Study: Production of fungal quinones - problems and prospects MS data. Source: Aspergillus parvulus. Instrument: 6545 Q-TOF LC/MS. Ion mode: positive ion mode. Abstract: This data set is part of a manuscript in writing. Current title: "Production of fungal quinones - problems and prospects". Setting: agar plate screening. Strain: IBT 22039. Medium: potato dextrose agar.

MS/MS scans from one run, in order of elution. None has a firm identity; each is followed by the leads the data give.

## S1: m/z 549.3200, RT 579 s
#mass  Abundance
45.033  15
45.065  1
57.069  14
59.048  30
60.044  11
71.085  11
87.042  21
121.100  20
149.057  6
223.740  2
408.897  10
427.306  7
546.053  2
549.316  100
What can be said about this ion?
Small ions: 121.100 C9H13+, 71.085 C5H11+, 60.044 C2H6NO+, 59.048 C3H7O+, 57.069 C4H9+, 45.033 C2H5O+.

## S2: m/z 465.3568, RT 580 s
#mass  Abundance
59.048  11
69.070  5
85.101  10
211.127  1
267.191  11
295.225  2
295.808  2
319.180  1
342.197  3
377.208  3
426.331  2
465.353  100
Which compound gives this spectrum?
Small ions: 85.101 C6H13+, 59.048 C3H7O+.

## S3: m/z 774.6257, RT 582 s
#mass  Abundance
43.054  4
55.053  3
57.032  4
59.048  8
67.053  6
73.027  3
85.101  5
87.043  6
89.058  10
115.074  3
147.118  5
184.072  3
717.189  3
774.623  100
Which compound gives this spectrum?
Small ions: 89.058 C4H9O2+, 87.043 C4H7O2+, 85.101 C6H13+, 73.027 C3H5O2+, 67.053 C5H7+, 59.048 C3H7O+, 55.053 C4H7+, 43.054 C3H7+. Possible markers: 89.058 (polyethylene glycol unit).

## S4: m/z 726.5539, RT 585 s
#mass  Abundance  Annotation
59.048  7  C3H7O+
252.232  23  C16H30NO+
259.240  10  C19H31+
276.267  34  C19H34N+
308.258  6  C19H34NO2+
348.290  7
366.299  15  C22H40NO3+
482.471  5  C34H60N+
510.466  39
528.477  68
530.488  14  C35H64NO2+
546.488  67
708.540  100  C41H74NO8+ (loss of H2O)
709.545  6
Annotation?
Likely the lipid HexCer 35:3;O3 (C41H75NO9, [M+H]+). (p = 0.88)

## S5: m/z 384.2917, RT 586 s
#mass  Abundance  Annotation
55.053  10
82.027  7  C4H4NO+
97.100  10  C7H13+
105.067  7
109.099  7
138.090  7  C8H12NO+
145.064  10  C10H9O+
161.094  8  C11H13O+
162.056  10
166.085  100  C9H12NO2+
178.122  18  C11H16NO+
192.102  18
206.117  8
299.202  8
Best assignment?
Tentative composition C25H38NO2+. (p = 0.89).
Ranked candidates for C25H37NO2 [M+H]+: mer-A 2026B, CC=C(C)C(C)C(C)C=C(C)C=CCC(C)=CCc1[nH]c(OC)cc(=O)c1C, p=0.14; none of these, p=0.86

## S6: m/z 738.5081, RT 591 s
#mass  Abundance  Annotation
44.049  40  C2H6N+
67.053  51  C5H7+
79.053  42  C6H7+
81.069  81  C6H9+
93.069  43  C7H9+
95.084  52  C7H11+
109.099  35
119.086  45
121.098  46
135.116  38  C10H15+
236.149  67  C10H22NO5+
474.382  100
500.395  70
597.487  83
Which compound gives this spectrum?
Tentative composition C39H74NNaO8P+. Class: Glycerophospholipids. A better scan would help confirm this. (p = 0.74)

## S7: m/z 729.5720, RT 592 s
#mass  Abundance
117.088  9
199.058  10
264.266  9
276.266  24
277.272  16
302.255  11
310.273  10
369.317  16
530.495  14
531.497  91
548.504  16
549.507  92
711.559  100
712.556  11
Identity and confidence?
Likely the lipid HexCer 35:2;O3 (C41H77NO9, [M+H]+). What was isolated is the M+1 isotope of that ion. (p = 0.76)

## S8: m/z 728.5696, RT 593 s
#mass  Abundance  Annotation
259.242  13
272.258  11  C16H34NO2+
276.268  22  C19H34N+
277.252  8  C19H33O+
310.272  18  C19H36NO2+
368.317  23
518.491  10  C34H64NO2+
530.492  89  C35H64NO2+
531.495  8
532.506  14  C35H66NO2+
548.503  80  C35H66NO3+
549.508  7
710.557  100
711.556  9
What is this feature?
The ion is C41H78NO9+. Class: Sphingolipids. (p = 0.95)

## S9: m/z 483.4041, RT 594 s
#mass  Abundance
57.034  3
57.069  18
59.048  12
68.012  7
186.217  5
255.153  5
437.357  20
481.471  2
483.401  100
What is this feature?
Precursor loses C2H6O to 437.357. Small ions: 68.012 C3H2NO+, 59.048 C3H7O+, 57.069 C4H9+, 57.034 C3H5O+.

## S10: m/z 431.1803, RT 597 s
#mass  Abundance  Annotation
385.100  2
399.114  2
401.132  7
415.146  61  C25H23N2O2S+ (loss of CH4)
416.153  24  C25H24N2O2S+•
431.179  100  precursor
What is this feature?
[M+H]+ of C26H26N2O2S; best candidate, uncertain: CC(C)(C)c1ccc2oc(-c3ccc(-c4nc5cc(C(C)(C)C)ccc5o4)s3)nc2c1. Class: Benzoxazoles. A better scan would help confirm this. (p = 0.54).
Ranked candidates for C26H26N2O2S [M+H]+: CC(C)(C)c1ccc2oc(-c3ccc(-c4nc5cc(C(C)(C)C)ccc5o4)s3)nc2c1, p=0.54; CC1(C)CCN2CCC(C)(C)c3c2c1cc1cc(-c2nc4ccccc4s2)c(=O)oc31, p=0.04; none of these, p=0.42

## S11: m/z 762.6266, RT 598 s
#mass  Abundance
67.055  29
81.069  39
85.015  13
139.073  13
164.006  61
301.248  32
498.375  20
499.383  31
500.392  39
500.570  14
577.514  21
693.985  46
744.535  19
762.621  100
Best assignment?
Small ions: 81.069 C6H9+, 67.055 C5H7+.

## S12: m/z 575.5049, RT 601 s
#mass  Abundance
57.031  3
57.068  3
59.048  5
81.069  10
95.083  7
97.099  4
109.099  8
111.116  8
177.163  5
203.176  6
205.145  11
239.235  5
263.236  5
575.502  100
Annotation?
Tentative composition C37H67O4+. A better scan would help confirm this.

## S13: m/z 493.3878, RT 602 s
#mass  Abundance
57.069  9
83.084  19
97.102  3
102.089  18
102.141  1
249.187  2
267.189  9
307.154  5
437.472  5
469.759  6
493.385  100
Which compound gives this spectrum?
Small ions: 83.084 C6H11+, 57.069 C4H9+.

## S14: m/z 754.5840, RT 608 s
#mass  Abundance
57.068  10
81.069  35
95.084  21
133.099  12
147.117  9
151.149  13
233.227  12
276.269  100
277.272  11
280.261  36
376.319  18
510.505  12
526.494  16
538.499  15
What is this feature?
The ion is C43H80NO9+. A better scan would help confirm this.

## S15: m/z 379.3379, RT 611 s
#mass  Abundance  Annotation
57.069  42  C4H9+
69.069  92  C5H9+
83.085  23  C6H11+
95.085  8  C7H11+
109.100  7  C8H13+
117.070  13  C9H9+
125.131  36  C9H17+
133.101  9  C10H13+
135.115  7  C10H15+
145.100  12  C11H13+
159.116  10  C12H15+
253.195  24
309.258  23
379.335  100  precursor
What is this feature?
[M+H-H2O]+ of C28H44O; best candidate, uncertain: Ergosterol, CC(C)C(C)C=CC(C)C1CCC2C3=CC=C4CC(O)CCC4(C)C3CCC21C. Class: Steroids and steroid derivatives. (p = 0.70).
Ranked candidates for C28H44O [M+H-H2O]+: Ergosterol, CC(C)C(C)C=CC(C)C1CCC2C3=CC=C4CC(O)CCC4(C)C3CCC21C, p=0.70; none of these, p=0.30
